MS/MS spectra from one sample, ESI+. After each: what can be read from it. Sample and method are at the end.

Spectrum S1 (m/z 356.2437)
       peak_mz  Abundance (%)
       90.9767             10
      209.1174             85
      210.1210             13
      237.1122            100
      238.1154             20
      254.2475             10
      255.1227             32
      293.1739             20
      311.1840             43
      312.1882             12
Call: Fragment formulas: 311.1840 C17H27O5+, 293.1739 C17H25O4+, 255.1227 C13H19O5+, 254.2475 C16H32NO+, 209.1174 C12H17O3+. Likely formula C19H30O5 ([M+NH4]+, ion C19H34NO5+). Estimated probability 0.84. RT 9.2 min.

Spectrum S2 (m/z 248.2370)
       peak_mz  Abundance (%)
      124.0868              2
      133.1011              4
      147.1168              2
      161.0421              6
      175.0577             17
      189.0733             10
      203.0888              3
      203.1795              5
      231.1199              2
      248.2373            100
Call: Losses from the precursor: C2H7N to 203.1795. Fragments with one fitting formula: 147.1168 C11H15+, 133.1011 C10H13+. No formula scored well. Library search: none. RT 9.2 min.

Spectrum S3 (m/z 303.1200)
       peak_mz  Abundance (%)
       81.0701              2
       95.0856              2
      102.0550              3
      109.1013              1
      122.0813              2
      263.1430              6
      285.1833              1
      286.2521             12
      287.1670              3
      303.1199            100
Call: Main product ions: 109.1013 C8H13+, 95.0856 C7H11+, 81.0701 C6H9+. Likely formula C15H20O5 ([M+Na]+, ion C15H20NaO5+). RT 9.2 min.

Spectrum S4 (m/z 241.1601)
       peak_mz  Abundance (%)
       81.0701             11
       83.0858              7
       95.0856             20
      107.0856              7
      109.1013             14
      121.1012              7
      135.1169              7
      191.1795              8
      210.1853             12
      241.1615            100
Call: Likely formula C14H24OS ([M+H]+, ion C14H25OS+). Estimated probability 0.83. RT 9.3 min.

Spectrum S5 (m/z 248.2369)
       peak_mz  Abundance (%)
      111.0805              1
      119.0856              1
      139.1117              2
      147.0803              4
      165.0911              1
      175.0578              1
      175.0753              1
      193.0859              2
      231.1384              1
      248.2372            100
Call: Tentative composition C17H30N+. RT 9.5 min.

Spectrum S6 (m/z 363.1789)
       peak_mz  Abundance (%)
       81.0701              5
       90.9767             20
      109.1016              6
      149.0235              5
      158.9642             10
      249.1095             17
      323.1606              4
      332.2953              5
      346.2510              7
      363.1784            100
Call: The ion is C18H28NaO6+. This scan alone may not settle the call. RT 9.5 min.

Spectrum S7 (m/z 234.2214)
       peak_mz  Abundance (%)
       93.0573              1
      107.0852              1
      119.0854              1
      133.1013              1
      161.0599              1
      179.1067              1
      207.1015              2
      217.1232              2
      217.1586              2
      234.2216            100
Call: Likely formula C16H27N ([M+H]+, ion C16H28N+). RT 9.5 min.

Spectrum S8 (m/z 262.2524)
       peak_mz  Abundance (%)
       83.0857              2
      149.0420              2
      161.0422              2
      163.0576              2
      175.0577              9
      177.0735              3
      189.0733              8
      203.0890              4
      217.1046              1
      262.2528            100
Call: Fragments with one fitting formula: 83.0857 C6H11+. No formula scored well. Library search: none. RT 9.6 min.

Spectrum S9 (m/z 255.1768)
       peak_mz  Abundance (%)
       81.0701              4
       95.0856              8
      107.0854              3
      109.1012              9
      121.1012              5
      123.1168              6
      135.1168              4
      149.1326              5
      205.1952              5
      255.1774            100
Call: Tentative composition C15H27OS+. Estimated probability 0.76. RT 9.6 min.

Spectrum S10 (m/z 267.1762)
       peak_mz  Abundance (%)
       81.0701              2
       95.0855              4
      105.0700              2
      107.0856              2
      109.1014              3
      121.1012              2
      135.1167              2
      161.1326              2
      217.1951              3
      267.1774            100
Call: Tentative composition C16H27OS+. Estimated probability 0.82. RT 9.7 min.

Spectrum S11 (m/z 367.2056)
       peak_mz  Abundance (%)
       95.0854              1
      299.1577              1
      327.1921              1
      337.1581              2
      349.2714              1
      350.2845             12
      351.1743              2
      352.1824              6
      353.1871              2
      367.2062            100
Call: Fragments with one fitting formula: 95.0854 C7H11+. No formula scored well. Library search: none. RT 9.7 min.

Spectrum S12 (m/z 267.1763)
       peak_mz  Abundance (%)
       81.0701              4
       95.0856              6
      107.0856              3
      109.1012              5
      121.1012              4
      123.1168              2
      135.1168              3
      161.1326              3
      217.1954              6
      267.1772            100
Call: Main product ions: 217.1954 C16H25+, 121.1012 C9H13+, 109.1012 C8H13+, 107.0856 C8H11+, 95.0856 C7H11+, 81.0701 C6H9+. Tentative composition C16H27OS+. Estimated probability 0.82. RT 9.7 min.

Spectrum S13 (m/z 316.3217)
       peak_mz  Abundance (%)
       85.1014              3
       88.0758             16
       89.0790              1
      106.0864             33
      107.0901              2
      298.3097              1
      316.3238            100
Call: Fragments with one fitting formula: 106.0864 C4H12NO2+, 88.0758 C4H10NO+, 85.1014 C6H13+. Ranked ion formulas (unconfirmed): C19H42NO2+ 0.83. Top candidate: [M+H]+ of C19H41NO2. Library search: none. RT 9.8 min.

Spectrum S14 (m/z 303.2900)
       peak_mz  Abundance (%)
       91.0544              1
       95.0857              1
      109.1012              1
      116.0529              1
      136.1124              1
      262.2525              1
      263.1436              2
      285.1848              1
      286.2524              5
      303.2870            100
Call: Fragments with one fitting formula: 95.0857 C7H11+, 91.0544 C7H7+. Possible markers: 91.0544 (benzyl or tropylium). No formula scored well. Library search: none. RT 9.8 min.

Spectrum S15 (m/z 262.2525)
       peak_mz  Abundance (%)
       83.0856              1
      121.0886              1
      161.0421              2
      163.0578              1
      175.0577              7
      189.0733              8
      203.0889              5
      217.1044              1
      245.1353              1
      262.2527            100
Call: Fragments with one fitting formula: 83.0856 C6H11+. No formula scored well. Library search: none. RT 9.8 min.

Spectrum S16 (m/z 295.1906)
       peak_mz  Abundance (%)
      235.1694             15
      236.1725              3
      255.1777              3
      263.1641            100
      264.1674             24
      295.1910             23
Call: Losses from the precursor: CH4O to 263.1641, C2H4O2 to 235.1694. Fragment formulas: 263.1641 C16H23O3+, 235.1694 C15H23O2+. Likely formula C17H26O4 ([M+H]+, ion C17H27O4+). Estimated probability 0.82. RT 9.8 min.

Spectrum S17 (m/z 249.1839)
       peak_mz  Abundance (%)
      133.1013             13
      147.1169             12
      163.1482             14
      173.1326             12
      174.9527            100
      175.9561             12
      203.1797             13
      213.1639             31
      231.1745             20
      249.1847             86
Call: Losses from the precursor: H2O to 231.1745, 2 H2O to 213.1639, CH2O2 to 203.1797. Likely formula C16H24O2 ([M+H]+, ion C16H25O2+). Estimated probability 0.73. RT 9.8 min.

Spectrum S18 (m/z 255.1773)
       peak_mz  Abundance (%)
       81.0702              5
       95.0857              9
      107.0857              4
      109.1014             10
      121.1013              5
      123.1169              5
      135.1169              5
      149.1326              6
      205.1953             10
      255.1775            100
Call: Tentative composition C15H27OS+. Estimated probability 0.76. RT 9.9 min.

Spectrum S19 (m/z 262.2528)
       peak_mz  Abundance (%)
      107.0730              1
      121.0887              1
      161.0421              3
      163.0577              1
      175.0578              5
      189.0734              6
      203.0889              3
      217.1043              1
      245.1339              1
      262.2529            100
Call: Tentative composition C18H32N+. This ion alone may not settle the call. RT 9.9 min.

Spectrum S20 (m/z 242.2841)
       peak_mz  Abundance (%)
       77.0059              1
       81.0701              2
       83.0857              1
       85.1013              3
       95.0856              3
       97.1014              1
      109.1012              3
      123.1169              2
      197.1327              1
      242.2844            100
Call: Fragments: 97.1014 C7H13+, 85.1013 C6H13+, 83.0857 C6H11+. The ion is C16H36N+. RT 9.9 min.

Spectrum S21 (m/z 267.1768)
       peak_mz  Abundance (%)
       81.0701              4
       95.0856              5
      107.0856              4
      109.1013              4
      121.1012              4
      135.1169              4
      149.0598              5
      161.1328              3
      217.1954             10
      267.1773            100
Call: Tentative composition C16H27OS+. This scan alone may not settle the call. Estimated probability 0.78. RT 9.9 min.

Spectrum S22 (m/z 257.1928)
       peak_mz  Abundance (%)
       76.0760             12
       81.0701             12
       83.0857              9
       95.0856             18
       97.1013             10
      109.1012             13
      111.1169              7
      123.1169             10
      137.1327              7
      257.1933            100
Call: Assigned ions: 109.1012 C8H13+, 95.0856 C7H11+, 81.0701 C6H9+. Likely formula C15H28OS ([M+H]+, ion C15H29OS+). Estimated probability 0.86. RT 10.0 min.

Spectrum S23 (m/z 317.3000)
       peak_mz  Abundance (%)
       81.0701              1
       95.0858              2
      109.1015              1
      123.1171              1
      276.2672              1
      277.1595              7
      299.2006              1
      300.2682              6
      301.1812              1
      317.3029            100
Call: Fragments with one fitting formula: 109.1015 C8H13+, 95.0858 C7H11+, 81.0701 C6H9+. No formula scored well. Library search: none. RT 10.0 min.

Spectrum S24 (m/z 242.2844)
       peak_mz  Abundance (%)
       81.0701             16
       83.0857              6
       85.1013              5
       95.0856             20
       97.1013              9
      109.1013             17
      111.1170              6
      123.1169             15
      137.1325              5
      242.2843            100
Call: Tentative composition C16H36N+. RT 10.0 min.

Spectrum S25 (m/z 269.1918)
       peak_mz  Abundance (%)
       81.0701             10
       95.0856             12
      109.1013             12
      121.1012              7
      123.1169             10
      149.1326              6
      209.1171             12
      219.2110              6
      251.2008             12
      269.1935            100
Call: Fragments with one fitting formula: 123.1169 C9H15+, 109.1013 C8H13+, 95.0856 C7H11+. No formula scored well. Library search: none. RT 10.0 min.

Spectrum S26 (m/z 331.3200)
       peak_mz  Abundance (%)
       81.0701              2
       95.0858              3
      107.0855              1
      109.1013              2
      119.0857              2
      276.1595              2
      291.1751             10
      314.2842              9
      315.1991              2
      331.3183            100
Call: Fragments with one fitting formula: 109.1013 C8H13+, 95.0858 C7H11+, 81.0701 C6H9+. No formula scored well. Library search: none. RT 10.1 min.

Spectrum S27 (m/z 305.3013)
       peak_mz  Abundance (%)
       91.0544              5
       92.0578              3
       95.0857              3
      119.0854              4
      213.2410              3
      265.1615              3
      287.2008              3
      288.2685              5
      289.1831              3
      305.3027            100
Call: Fragments with one fitting formula: 95.0857 C7H11+, 91.0544 C7H7+. Possible markers: 91.0544 (benzyl or tropylium). No formula scored well. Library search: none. RT 10.1 min.

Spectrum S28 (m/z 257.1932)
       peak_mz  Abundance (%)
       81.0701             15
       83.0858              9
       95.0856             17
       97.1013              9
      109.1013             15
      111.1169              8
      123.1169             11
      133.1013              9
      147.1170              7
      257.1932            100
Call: Likely formula C15H28OS ([M+H]+, ion C15H29OS+). Estimated probability 0.86. RT 10.1 min.

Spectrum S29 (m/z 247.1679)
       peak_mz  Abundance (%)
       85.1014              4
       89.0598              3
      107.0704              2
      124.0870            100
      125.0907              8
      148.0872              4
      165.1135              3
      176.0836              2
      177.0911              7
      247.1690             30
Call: Tentative composition C12H19N6+. The call may need more than this one scan. Estimated probability 0.73. RT 10.2 min.

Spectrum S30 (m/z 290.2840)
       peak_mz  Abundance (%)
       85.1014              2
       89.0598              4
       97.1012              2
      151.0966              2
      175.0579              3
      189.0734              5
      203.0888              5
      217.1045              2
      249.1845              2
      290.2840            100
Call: Fragments with one fitting formula: 97.1012 C7H13+, 89.0598 C4H9O2+, 85.1014 C6H13+. Possible markers: 89.0598 (polyethylene glycol unit). No formula scored well. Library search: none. RT 10.2 min.

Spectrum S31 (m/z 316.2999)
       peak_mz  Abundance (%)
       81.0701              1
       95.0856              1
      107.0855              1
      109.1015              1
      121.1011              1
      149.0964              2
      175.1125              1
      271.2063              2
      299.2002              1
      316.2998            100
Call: Fragments with one fitting formula: 109.1015 C8H13+, 95.0856 C7H11+, 81.0701 C6H9+. No formula scored well. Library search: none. RT 10.2 min.

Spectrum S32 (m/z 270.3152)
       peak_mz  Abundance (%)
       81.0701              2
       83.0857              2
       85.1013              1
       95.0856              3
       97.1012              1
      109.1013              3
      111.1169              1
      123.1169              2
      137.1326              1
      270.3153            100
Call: The ion is C18H40N+. RT 10.3 min.

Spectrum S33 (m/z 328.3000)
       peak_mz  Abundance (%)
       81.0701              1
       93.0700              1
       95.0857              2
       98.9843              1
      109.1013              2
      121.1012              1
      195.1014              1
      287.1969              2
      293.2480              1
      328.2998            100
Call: Tentative composition C23H38N+. This scan alone may not settle the call. Estimated probability 0.79. RT 10.3 min.
Candidates for C23H37N [M+H]+, with the chance of each: CC(CC#N)C1CCC2C3CCC4CCCCC4(C)C3CCC12C (0.13); CC1=C2CC3(CN4CC4)CCC(C4CCCCC4)C2(CC1)C3(C)C (0.03); none of these (0.84)

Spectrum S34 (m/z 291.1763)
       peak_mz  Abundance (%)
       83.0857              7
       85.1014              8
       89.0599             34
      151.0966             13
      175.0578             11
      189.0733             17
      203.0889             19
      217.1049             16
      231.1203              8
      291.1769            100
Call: Tentative composition C18H27OS+. Estimated probability 0.90. RT 10.3 min.

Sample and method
Source given for the study: environmental samples
MS platform: Q Exactive
Preparation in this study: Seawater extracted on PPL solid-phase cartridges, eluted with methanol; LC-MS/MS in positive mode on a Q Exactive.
Material: seawater dissolved organic matter
Method: positive mode
Extract: PPL solid-phase extraction
Dataset: Marine DOM Hawaii K-Bay Survey
